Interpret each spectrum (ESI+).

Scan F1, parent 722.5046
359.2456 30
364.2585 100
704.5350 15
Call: Best ion formula, uncertain: C41H73NO7P+. Retention 39.7 min.
Peak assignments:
364.2585: C18H39NO4P+

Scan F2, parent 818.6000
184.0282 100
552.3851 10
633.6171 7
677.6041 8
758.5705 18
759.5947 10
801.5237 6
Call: Best ion formula, uncertain: C48H85NO7P+. A better scan would help confirm this. Retention 42.3 min.

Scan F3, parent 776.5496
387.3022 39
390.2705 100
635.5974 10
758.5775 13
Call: Composition C45H79NO7P+; not identified further. A better scan would help confirm this. Retention 43.3 min.

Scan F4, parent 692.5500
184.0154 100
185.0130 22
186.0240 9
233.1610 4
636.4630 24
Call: Best ion formula, uncertain: C38H79NO7P+. A better scan would help confirm this. Retention 40.4 min.

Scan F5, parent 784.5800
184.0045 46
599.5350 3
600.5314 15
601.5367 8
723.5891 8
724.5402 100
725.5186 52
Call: Best ion formula, uncertain: C44H83NO8P+. A better scan would help confirm this. Retention 43.1 min.

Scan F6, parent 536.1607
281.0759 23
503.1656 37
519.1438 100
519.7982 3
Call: Reads as siloxane background ion. A better scan would help confirm this. Retention 41.0 min.

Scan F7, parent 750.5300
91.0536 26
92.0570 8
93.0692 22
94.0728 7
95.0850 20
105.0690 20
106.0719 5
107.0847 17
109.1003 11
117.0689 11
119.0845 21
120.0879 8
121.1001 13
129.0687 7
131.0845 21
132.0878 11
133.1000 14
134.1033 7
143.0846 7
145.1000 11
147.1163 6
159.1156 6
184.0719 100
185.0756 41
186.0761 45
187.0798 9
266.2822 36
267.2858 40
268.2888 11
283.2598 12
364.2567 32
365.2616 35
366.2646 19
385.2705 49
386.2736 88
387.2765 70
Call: By mass alone: 159.1156 C12H15+, 145.1000 C11H13+, 143.0846 C11H11+, 133.1000 C10H13+, 131.0845 C10H11+, 129.0687 C10H9+, 121.1001 C9H13+, 119.0845 C9H11+, 117.0689 C9H9+, 109.1003 C8H13+, 107.0847 C8H11+, 105.0690 C8H9+, 95.0850 C7H11+, 93.0692 C7H9+, 91.0536 C7H7+. Possible markers: 91.0536 (benzyl or tropylium). Retention 41.1 min.

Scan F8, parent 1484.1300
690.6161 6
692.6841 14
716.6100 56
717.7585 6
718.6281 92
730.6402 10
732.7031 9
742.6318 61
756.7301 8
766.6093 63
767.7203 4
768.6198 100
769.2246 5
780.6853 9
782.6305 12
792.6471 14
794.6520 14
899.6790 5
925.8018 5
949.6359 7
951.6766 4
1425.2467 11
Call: Best ion formula, uncertain: C84H161N2O14P2+. This ion alone may not settle the call. Much of the strong signal is not assigned to this ion. Retention 42.3 min.

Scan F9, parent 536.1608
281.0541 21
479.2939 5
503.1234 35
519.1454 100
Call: Reads as siloxane background ion. A better scan would help confirm this. Retention 42.1 min.

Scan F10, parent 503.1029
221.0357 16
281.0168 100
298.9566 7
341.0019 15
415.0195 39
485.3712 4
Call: Reads as siloxane background ion. A better scan would help confirm this. Retention 41.5 min.

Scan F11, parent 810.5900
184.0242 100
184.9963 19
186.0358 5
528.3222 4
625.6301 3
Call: Best ion formula, uncertain: C46H85NO8P+. A better scan would help confirm this. Retention 40.1 min.

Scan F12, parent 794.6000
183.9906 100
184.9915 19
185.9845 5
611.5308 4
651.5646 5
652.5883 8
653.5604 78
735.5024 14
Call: Ion C46H85NO7P+, likely [M+H]+ of C46H84NO7P; structure open. A better scan would help confirm this. Retention 40.5 min.
Peak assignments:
183.9906: C7H5O4P+•

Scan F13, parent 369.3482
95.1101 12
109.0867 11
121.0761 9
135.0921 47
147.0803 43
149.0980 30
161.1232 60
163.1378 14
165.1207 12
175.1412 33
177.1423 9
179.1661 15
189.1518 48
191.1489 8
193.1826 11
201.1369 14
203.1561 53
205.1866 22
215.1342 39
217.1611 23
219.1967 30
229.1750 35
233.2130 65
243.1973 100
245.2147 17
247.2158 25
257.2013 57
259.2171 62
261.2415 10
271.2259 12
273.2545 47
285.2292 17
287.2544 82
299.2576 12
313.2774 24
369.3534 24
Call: Composition C27H45+; not identified further. A better scan would help confirm this. Much of the strong signal is not assigned to this ion. Retention 40.2 min.

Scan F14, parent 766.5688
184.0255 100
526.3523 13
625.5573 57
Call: Best ion formula, uncertain: C44H81NO7P+. A better scan would help confirm this. Retention 41.2 min.

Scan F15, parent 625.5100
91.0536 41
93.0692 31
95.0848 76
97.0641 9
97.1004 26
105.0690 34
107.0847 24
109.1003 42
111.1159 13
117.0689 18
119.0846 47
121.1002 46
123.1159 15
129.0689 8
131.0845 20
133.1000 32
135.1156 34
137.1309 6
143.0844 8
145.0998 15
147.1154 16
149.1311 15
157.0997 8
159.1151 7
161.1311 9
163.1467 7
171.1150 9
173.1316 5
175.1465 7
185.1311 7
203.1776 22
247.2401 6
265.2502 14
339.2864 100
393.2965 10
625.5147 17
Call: By mass alone: 173.1316 C13H17+, 171.1150 C13H15+, 163.1467 C12H19+, 161.1311 C12H17+, 159.1151 C12H15+, 157.0997 C12H13+, 149.1311 C11H17+, 147.1154 C11H15+, 145.0998 C11H13+, 143.0844 C11H11+, 137.1309 C10H17+, 135.1156 C10H15+, 133.1000 C10H13+, 131.0845 C10H11+, 129.0689 C10H9+, 123.1159 C9H15+, 121.1002 C9H13+, 119.0846 C9H11+, 117.0689 C9H9+, 111.1159 C8H15+, 109.1003 C8H13+, 107.0847 C8H11+, 105.0690 C8H9+, 97.1004 C7H13+, 97.0641 C6H9O+, 95.0848 C7H11+, 93.0692 C7H9+, 91.0536 C7H7+. Possible markers: 91.0536 (benzyl or tropylium). Ranked ion formulas (unconfirmed): C36H69N2O6+ (score 0.37, explains 100%). Retention 39.8 min.

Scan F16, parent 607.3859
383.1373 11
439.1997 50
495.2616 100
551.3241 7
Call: Ion C38H56O4P+, likely [M+H]+ of C38H55O4P; structure open. Class: Organic phosphoric acids and derivatives. Retention 40.2 min.
Peak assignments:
383.1373: C22H24O4P+
439.1997: C26H32O4P+ loss of C12H24
495.2616: C30H40O4P+ loss of C8H16
551.3241: C34H48O4P+ loss of C4H8
Possible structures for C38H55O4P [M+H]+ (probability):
CC(C)(C)c1ccc(OP(=O)(Oc2ccc(C(C)(C)C)cc2C(C)(C)C)Oc2ccc(C(C)(C)C)cc2C(C)(C)C)cc1 (in silico) (16%)
(2-tert-butylphenyl) bis(2,4-ditert-butylphenyl) phosphate, CC(C)(C)c1ccc(OP(=O)(Oc2ccccc2C(C)(C)C)Oc2ccc(C(C)(C)C)cc2C(C)(C)C)c(C(C)(C)C)c1 (4%)
something else (80%)

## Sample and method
Source: Homo sapiens
Mass spectrometer: LTQ Orbitrap Velos
Preparation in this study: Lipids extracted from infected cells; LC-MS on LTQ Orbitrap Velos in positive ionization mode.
Treatment: icSARS-CoV delta ORF6 mutant infection
Strain: 2B4
Dose: MOI 5
Material: cells
Method: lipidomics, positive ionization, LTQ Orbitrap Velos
Time: 24 h post-infection
Dataset: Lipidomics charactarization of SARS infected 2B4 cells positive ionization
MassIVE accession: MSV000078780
